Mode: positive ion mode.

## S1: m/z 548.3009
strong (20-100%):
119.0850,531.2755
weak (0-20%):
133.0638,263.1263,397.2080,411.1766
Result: Tentative composition C33H42NO6+. Estimated probability 0.90. Retention time: 2.7 min.
Annotated peaks: 119.0850 C9H11+; 531.2755 C33H39O6+ loss of NH3

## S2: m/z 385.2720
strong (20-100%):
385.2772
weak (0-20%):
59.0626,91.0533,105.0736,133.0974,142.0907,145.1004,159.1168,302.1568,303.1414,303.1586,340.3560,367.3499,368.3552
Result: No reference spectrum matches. No formula scored well. Low-mass fragments fit 159.1168 C12H15+, 133.0974 C5H13N2O2+. Retention time: 5.3 min.

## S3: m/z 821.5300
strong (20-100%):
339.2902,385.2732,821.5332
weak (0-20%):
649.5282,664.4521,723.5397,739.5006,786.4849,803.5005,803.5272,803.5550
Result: Tentative composition C46H78O10P+. Retention time: 5.3 min.
Annotated peaks: 339.2902 C21H39O3+; 803.5272 C46H76O9P+ loss of H2O; 821.5332 precursor

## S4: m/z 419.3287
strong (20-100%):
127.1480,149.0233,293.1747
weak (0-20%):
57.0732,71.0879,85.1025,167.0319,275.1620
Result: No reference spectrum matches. Tentative formulas, best first: C23H48O4P+ (35% of fragment height). Low-mass fragments fit 127.1480 C9H19+. Retention time: 4.5 min.

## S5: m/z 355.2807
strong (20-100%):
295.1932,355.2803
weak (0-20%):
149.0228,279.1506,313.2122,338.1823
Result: Composition C19H40NaO4+; not identified further. This ion alone may not settle the call. Retention time: 2.3 min.

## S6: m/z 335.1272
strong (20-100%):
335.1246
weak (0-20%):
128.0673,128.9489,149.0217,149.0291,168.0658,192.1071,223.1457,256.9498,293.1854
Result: Tentative composition C19H20NaO4+. This ion alone may not settle the call. Retention time: 4.7 min.

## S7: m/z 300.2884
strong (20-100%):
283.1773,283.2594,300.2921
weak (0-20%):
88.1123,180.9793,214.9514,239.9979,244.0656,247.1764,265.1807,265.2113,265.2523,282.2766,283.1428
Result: Tentative composition C18H38NO2+. Retention time: 2.6 min.

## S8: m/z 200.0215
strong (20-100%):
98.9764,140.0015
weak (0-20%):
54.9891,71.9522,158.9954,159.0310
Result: Reads as calcium adduct ion (CaC6H10NO4+). Estimated probability 0.80. Retention time: 4.5 min.

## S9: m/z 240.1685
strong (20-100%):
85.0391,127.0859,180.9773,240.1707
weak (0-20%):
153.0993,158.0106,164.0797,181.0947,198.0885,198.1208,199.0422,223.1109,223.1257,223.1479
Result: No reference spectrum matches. No formula scored well. Precursor loses C3H6 to 198.1208. Low-mass fragments fit 85.0391 C3H5N2O+. Retention time: 3.8 min.

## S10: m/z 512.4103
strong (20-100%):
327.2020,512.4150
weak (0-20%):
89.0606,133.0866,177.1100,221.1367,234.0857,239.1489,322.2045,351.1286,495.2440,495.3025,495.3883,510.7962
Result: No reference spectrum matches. No formula scored well. Low-mass fragments fit 133.0866 C6H13O3+, 89.0606 C4H9O2+. Often a marker: 133.0866 (polyethylene glycol unit); isomers are possible. Retention time: 3.0 min.

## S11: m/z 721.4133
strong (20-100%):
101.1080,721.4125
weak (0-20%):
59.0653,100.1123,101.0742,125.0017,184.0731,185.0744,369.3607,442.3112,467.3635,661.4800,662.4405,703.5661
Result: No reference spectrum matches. No formula scored well. Low-mass fragments fit 101.1080 C5H13N2+, 100.1123 C6H14N+. Retention time: 4.8 min.

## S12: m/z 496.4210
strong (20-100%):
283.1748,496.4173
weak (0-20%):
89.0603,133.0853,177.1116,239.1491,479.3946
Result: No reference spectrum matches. No formula scored well. Precursor loses NH3 to 479.3946. Low-mass fragments fit 89.0603 C4H9O2+. Retention time: 2.6 min.

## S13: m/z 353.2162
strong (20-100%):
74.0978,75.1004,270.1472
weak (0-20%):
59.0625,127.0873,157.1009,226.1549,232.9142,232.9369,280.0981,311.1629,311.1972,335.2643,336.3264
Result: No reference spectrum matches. No formula scored well. Low-mass fragments fit 127.0873 C6H11N2O+. Retention time: 3.2 min.

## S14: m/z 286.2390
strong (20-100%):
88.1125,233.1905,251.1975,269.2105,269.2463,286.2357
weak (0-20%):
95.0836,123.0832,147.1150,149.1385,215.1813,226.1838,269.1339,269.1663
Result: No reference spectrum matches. No formula scored well. Low-mass fragments fit 88.1125 C5H14N+. Retention time: 3.1 min.

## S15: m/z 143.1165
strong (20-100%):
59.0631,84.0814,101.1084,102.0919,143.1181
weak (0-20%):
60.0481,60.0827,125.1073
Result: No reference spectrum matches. No formula scored well. Low-mass fragments fit 125.1073 C7H13N2+, 102.0919 C5H12NO+, 101.1084 C5H13N2+, 84.0814 C5H10N+. Often a marker: 84.0814 (lysine or pipecolate immonium); isomers are possible. Retention time: 5.0 min.

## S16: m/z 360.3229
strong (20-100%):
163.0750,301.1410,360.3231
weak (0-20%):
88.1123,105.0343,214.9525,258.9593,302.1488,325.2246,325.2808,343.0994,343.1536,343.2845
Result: Tentative composition C22H43NNaO+. This ion alone may not settle the call. Retention time: 4.2 min.

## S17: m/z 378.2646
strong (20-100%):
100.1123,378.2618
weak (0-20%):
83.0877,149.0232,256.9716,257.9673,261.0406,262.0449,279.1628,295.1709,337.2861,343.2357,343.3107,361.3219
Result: Tentative composition C22H36NO4+. Estimated probability 0.80. Retention time: 3.2 min.
Annotated peaks: 100.1123 C6H14N+; 149.0232 C8H5O3+; 378.2618 precursor

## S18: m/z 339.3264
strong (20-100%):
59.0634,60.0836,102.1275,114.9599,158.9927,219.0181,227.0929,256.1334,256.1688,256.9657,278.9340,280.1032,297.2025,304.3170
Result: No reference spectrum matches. No formula scored well. Low-mass fragments fit 102.1275 C6H16N+. Retention time: 4.9 min.

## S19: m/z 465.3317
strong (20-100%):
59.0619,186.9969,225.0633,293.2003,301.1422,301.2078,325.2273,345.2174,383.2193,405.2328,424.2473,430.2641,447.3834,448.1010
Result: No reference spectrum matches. No formula scored well. Retention time: 2.3 min.

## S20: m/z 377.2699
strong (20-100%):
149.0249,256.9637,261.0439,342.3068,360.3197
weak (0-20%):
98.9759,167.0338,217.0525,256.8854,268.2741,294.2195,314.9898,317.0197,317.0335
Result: Tentative composition C23H37O4+. This scan alone may not settle the call. Much of the strong signal is not assigned to this ion. Retention time: 3.8 min.

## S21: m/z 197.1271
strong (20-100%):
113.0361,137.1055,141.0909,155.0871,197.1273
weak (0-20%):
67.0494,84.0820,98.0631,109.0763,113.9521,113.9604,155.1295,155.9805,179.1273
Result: Tentative composition C10H17N2O2+. This spectrum alone may not be enough to confirm it. Retention time: 5.4 min.

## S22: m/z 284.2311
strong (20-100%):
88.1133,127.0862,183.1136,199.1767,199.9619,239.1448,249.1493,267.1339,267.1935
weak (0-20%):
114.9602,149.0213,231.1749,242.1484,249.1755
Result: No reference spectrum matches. No formula scored well. Retention time: 3.2 min.

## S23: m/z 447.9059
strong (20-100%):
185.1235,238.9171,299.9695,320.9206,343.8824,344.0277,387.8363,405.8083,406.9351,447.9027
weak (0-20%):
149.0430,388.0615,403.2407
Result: Reads as inorganic or metal-containing ion. Estimated probability 0.65. Retention time: 4.1 min.

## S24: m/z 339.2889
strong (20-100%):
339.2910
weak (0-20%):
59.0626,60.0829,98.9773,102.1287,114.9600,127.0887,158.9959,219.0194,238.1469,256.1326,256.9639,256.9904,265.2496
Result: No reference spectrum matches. No formula scored well. Low-mass fragments fit 102.1287 C6H16N+. Retention time: 3.0 min.

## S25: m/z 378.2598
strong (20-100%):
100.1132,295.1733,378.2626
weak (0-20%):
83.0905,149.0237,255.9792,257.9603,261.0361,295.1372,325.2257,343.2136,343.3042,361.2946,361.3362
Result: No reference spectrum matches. No formula scored well. Low-mass fragments fit 100.1132 C6H14N+. Retention time: 4.3 min.

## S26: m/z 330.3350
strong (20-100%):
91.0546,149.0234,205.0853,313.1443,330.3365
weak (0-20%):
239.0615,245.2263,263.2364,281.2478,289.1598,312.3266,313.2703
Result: Tentative composition C20H44NO2+. Much of the strong signal is not assigned to this ion. Retention time: 2.5 min.

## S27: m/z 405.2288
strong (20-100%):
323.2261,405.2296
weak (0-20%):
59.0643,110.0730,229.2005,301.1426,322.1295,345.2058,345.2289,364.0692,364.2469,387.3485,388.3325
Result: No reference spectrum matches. Tentative formulas, best first: C24H29N4O2+ (42% of fragment height). Retention time: 3.3 min.

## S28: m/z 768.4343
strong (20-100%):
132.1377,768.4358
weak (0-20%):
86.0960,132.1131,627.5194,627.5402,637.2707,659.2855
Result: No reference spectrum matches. No formula scored well. Low-mass fragments fit 132.1377 C7H18NO+, 132.1131 C5H14N3O+. Retention time: 2.7 min.

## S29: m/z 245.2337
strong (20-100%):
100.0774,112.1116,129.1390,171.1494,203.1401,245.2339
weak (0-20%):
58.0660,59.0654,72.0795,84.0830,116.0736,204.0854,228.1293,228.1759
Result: Tentatively N1-acetylspermine, CC(=O)NCCCNCCCCNCCCN (C12H28N4O, [M+H]+). This spectrum alone may not be enough to confirm it. Estimated probability 0.54. Retention time: 4.7 min.
Structure candidates for C12H28N4O [M+H]+, most likely first: N1-acetylspermine, CC(=O)NCCCNCCCCNCCCN 54%; not listed 46%
Annotated peaks: 58.0660 C3H8N+ loss of C9H21N3O; 112.1116 C7H14N+ loss of C5H15N3O; 129.1390 C7H17N2+ loss of C5H12N2O; 171.1494 C9H19N2O+ loss of C3H10N2; 245.2339 precursor

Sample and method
Source: Homo sapiens
Strain: HuH-7_Lok
Genotype: TM6SF2 knockdown (shRNA)
Material: HuH-7_Lok liver cell line cells
Treatment: BSA-oleate
Medium: delipidated serum DMEM
Dose: 200 µM oleate for 24 h
Study: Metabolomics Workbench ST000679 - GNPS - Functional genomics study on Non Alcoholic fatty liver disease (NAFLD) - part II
